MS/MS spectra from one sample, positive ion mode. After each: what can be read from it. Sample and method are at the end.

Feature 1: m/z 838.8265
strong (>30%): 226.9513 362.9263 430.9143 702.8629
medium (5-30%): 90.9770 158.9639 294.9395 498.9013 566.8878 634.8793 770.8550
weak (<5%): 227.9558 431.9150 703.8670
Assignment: Likely salt cluster ion: C9H8O17F12P2Na7+. (p = 0.76). Retention 1467 s.

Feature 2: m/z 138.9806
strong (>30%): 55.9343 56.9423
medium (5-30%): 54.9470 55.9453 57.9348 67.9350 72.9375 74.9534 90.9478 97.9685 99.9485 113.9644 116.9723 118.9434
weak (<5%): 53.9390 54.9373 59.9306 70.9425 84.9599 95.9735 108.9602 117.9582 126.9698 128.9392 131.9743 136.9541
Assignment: Reads as inorganic or metal-containing ion. (p = 0.80). Retention 1484 s.

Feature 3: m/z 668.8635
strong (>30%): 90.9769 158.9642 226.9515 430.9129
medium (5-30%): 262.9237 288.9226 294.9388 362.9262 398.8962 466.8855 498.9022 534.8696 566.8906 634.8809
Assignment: Reads as inorganic or metal-containing ion. (p = 0.80). Retention 1469 s.

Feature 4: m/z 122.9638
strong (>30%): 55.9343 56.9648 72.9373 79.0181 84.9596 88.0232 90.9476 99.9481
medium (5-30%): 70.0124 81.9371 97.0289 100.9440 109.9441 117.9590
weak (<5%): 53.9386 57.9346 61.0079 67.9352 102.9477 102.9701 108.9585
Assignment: Likely iron adduct ion: FeC3H3N2+. (p = 0.97). Retention 1488 s.

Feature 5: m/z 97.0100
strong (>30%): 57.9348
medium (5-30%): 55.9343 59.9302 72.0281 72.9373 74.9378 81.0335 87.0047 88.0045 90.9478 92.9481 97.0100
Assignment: Reads as inorganic or metal-containing ion. (p = 0.80). Retention 1482 s.

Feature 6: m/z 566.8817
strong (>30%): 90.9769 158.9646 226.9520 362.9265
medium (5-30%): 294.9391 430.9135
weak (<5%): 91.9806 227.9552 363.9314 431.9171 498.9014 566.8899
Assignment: Reads as inorganic or metal-containing ion. (p = 0.80). Retention 1466 s.

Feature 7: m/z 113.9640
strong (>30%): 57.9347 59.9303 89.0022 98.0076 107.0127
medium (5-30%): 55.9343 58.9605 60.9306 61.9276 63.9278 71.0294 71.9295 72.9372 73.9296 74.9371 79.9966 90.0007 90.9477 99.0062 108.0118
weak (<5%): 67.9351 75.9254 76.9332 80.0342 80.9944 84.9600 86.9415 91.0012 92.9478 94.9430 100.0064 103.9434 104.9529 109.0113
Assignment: Reads as inorganic or metal-containing ion. This scan alone may not settle the call. (p = 0.60). Retention 1482 s.

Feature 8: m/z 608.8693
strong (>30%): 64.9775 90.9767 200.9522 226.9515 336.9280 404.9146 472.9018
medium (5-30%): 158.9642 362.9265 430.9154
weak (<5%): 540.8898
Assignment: Reads as inorganic or metal-containing ion. (p = 0.80). Retention 1467 s.

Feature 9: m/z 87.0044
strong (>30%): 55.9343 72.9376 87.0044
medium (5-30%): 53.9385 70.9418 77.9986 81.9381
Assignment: Reads as inorganic or metal-containing ion. (p = 0.80). Retention 1486 s.

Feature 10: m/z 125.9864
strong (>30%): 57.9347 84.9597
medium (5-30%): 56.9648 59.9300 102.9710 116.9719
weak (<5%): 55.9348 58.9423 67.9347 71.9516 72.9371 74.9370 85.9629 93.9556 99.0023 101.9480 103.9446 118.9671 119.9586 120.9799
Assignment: Reads as inorganic or metal-containing ion. (p = 0.80). Retention 1480 s.

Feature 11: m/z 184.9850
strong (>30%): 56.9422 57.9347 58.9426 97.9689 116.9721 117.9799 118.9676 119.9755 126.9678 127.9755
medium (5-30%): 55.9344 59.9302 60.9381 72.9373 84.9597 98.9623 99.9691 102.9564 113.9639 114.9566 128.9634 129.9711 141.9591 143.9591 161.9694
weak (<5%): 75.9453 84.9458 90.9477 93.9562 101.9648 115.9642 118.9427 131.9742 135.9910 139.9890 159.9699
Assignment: Reads as inorganic or metal-containing ion. (p = 0.80). Retention 1481 s.

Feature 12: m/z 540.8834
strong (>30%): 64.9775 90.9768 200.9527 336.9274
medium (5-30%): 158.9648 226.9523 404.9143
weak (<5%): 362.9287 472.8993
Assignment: Reads as inorganic or metal-containing ion. (p = 0.80). Retention 1468 s.

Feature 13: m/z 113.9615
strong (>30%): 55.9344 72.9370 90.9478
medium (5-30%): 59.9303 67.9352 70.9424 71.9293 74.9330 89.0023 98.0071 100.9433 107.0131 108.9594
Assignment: Reads as inorganic or metal-containing ion. (p = 0.80). Retention 1498 s.

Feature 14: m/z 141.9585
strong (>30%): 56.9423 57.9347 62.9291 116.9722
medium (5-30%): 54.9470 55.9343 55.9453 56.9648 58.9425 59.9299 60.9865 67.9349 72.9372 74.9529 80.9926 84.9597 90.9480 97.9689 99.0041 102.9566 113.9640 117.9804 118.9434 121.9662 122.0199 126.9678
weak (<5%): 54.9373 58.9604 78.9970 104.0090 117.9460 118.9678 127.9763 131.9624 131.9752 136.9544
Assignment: Reads as inorganic or metal-containing ion. (p = 0.80). Retention 1481 s.

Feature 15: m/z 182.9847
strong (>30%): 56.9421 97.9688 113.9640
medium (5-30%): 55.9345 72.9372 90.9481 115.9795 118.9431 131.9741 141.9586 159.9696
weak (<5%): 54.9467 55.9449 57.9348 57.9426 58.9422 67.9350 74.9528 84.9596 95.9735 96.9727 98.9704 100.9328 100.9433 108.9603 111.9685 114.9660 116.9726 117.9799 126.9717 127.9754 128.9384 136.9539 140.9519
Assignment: Reads as inorganic or metal-containing ion. (p = 0.80). Retention 1488 s.

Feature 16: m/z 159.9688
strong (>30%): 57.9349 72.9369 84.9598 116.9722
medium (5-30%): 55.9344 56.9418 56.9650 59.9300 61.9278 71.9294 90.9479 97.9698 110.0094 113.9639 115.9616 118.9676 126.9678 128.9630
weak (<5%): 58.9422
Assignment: Reads as inorganic or metal-containing ion. (p = 0.80). Retention 1483 s.

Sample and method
MS platform: impact II
Method: reversed-phase, positive mode
Material: standard mixture of 134 endogenous metabolites
Dose: Low concentration
Run type: standard
Title: MetaboLights MTBLS1572 - GNPS Comparison of Full-Scan, Data-Dependent, and Data-Independent Acquisition Modes in Liquid Chromatography-Mass Spectrometry Based Untargeted Metabolomics.
